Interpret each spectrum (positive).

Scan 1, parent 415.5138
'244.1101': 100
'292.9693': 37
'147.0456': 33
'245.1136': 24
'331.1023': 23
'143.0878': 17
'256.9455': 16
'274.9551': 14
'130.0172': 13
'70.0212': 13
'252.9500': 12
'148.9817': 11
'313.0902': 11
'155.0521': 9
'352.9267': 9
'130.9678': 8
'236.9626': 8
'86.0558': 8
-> Likely inorganic or metal-containing ion. A better scan would help confirm this. (p = 0.65). RT 1.0 min.

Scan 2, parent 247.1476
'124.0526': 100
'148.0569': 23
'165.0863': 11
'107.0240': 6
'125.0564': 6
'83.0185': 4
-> Ranked ion formulas (unconfirmed): C11H23N2O2S+ (42% of fragment height). RT 9.2 min.

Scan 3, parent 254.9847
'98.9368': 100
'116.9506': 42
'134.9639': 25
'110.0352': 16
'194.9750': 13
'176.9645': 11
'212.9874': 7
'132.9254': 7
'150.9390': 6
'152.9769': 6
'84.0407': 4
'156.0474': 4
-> Likely inorganic or metal-containing ion. (p = 0.80). RT 2.8 min.

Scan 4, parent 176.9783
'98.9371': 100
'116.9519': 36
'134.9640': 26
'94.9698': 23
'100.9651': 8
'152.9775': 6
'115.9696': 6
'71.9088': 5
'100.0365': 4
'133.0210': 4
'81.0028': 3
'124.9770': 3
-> Likely inorganic or metal-containing ion. (p = 0.80). RT 0.1 min.

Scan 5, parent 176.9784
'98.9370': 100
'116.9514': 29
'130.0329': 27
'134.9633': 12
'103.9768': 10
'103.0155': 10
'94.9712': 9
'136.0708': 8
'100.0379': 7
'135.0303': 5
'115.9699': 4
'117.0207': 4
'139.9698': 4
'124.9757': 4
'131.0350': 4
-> Likely inorganic or metal-containing ion. (p = 0.80). RT 2.7 min.

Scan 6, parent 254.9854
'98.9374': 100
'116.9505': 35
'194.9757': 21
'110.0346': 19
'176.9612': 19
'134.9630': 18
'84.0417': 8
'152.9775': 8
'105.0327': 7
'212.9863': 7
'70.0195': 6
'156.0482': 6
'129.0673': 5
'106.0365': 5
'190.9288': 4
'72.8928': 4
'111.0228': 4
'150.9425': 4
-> Likely inorganic or metal-containing ion. (p = 0.80). RT 3.5 min.

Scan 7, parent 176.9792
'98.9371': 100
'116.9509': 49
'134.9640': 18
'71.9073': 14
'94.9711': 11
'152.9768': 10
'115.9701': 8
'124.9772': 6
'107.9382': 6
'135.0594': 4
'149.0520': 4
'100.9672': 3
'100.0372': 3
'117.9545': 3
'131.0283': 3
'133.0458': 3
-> Likely inorganic or metal-containing ion. (p = 0.80). RT 1.4 min.

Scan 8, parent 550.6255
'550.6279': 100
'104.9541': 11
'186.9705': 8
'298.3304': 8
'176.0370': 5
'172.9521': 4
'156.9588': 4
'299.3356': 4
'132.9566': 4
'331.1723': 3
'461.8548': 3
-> Likely inorganic or metal-containing ion. (p = 0.65). RT 9.0 min.

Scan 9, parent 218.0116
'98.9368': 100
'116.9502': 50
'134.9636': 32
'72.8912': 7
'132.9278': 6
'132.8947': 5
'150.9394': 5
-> Likely inorganic or metal-containing ion. (p = 0.80). RT 3.9 min.

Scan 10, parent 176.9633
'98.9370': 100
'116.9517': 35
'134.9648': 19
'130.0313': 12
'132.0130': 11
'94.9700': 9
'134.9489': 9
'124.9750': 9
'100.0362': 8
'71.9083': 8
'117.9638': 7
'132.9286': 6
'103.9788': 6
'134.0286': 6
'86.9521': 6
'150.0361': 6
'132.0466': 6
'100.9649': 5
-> Likely inorganic or metal-containing ion. (p = 0.80). RT 2.9 min.

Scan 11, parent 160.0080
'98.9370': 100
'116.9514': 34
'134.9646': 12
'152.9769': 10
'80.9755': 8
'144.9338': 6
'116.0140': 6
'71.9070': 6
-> Likely inorganic or metal-containing ion. (p = 0.80). RT 0.3 min.

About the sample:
Organism: Paenibacillus
Instrument: impact HD
This injection: material: bacterial culture extract; time: 96 h; treatment: coffee extract; medium: BHI
Title: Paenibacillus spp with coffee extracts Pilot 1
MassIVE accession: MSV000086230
